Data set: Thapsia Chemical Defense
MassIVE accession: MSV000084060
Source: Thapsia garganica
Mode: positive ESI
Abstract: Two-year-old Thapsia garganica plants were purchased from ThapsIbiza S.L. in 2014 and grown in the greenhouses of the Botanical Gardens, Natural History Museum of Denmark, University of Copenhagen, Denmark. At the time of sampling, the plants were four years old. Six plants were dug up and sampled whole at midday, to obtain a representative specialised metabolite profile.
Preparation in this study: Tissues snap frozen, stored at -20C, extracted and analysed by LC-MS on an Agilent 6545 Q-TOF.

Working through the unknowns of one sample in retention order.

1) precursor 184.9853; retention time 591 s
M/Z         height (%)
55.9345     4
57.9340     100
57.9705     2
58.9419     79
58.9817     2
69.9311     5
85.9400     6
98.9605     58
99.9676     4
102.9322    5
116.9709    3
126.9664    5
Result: Reads as inorganic or metal-containing ion.

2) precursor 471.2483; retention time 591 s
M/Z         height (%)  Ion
67.0534     3
69.0696     5           C5H9+
81.0680     8
111.0800    4
127.0742    4           C7H11O2+
134.9812    100         CH5NaO4P+
135.0399    3
145.0490    4
241.9290    5
245.2234    5
275.2381    4
330.0977    2
337.2738    26          C21H37O3+
351.0107    6
377.2619    6
414.1075    4
447.1388    3
471.2496    32          precursor
Result: Tentatively CCCCCC=CCC=CCCCCCCCC(=O)OCC(O)COP(=O)(O)OC or a related isomer (C22H41O7P, [M+Na]+). Likely class: Glycerophospholipids.
Candidates for C22H41O7P [M+Na]+, with the chance of each: CCCCCC=CCC=CCCCCCCCC(=O)OCC(O)COP(=O)(O)OC (32%); CCCCCC=CCC=CCCCCCCCC(=O)OC(CO)COP(=O)(O)OC (in silico) (6%); other (62%)

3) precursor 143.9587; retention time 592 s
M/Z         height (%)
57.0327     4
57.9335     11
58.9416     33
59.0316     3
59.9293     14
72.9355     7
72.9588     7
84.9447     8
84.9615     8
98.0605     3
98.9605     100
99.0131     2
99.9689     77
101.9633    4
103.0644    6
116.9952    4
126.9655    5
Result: Reads as inorganic or metal-containing ion.

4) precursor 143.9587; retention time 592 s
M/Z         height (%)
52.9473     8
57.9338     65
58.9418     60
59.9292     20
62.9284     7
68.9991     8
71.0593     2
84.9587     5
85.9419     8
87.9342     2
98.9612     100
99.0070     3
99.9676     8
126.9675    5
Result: Reads as inorganic or metal-containing ion.

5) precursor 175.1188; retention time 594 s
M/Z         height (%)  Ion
41.0376     4
43.0283     7
43.0536     6           C3H7+
48.9594     7
55.9331     8
56.9453     13
57.9332     7
60.0548     12
67.9341     9
69.9329     7
70.0647     100         C4H8N+
70.0972     4
84.9607     4
92.9033     14
97.9681     2
Result: Tentatively Arginine, NC(N)=NCCCC(N)C(=O)O or a related isomer (C6H14N4O2, [M+H]+).
Candidates for C6H14N4O2 [M+H]+, with the chance of each: Arginine, NC(N)=NCCCC(N)C(=O)O (47%); other (53%)

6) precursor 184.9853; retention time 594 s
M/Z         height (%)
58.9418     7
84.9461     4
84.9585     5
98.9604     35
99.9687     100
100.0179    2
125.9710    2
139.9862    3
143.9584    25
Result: Reads as inorganic or metal-containing ion.

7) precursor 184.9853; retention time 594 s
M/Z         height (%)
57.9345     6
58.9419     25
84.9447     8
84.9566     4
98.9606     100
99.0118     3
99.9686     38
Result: Reads as inorganic or metal-containing ion.

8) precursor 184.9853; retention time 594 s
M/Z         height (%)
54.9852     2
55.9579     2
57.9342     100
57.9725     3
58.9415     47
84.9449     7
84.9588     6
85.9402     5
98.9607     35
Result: Reads as inorganic or metal-containing ion.

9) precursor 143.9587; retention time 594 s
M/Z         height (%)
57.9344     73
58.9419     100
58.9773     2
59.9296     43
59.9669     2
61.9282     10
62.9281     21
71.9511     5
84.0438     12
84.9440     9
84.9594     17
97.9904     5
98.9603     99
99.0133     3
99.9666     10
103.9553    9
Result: Reads as inorganic or metal-containing ion.

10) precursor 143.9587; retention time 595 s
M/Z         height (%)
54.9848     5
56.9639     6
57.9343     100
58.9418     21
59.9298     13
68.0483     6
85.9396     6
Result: Reads as inorganic or metal-containing ion.

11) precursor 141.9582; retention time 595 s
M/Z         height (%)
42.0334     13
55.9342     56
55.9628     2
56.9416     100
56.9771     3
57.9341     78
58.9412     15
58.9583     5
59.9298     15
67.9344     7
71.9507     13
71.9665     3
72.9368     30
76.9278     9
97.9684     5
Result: Reads as inorganic or metal-containing ion.

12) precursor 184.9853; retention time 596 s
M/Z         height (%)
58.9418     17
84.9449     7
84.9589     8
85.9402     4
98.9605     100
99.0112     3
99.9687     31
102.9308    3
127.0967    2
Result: Reads as inorganic or metal-containing ion.

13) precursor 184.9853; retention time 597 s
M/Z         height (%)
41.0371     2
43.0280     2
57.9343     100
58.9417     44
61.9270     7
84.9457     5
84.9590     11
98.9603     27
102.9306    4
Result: Reads as inorganic or metal-containing ion.

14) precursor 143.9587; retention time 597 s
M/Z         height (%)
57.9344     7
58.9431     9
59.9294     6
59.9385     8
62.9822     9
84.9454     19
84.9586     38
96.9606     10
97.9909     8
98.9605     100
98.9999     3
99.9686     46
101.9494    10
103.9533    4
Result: Reads as inorganic or metal-containing ion.

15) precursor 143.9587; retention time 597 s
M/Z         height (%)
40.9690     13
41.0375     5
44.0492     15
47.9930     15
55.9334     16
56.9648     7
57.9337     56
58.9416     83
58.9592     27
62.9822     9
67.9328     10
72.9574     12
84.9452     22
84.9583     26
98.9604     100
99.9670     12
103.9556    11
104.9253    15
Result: Reads as inorganic or metal-containing ion.

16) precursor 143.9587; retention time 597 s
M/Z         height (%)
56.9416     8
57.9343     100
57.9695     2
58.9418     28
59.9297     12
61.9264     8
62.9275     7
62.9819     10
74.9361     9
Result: Reads as inorganic or metal-containing ion.

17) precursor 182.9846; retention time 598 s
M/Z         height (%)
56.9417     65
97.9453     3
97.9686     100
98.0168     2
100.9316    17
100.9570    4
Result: Likely iron adduct ion: FeC5H7N2O2+.

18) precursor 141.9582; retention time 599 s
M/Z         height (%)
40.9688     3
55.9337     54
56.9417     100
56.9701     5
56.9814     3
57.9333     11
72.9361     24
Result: Reads as inorganic or metal-containing ion.

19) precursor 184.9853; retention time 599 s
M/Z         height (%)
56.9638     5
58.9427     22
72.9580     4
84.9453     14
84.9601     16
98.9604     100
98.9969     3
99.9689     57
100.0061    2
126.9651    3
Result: Reads as inorganic or metal-containing ion.

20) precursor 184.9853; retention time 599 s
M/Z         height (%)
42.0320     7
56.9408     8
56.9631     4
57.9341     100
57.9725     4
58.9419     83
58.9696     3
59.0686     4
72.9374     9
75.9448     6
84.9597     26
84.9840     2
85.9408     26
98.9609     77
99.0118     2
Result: Reads as inorganic or metal-containing ion.
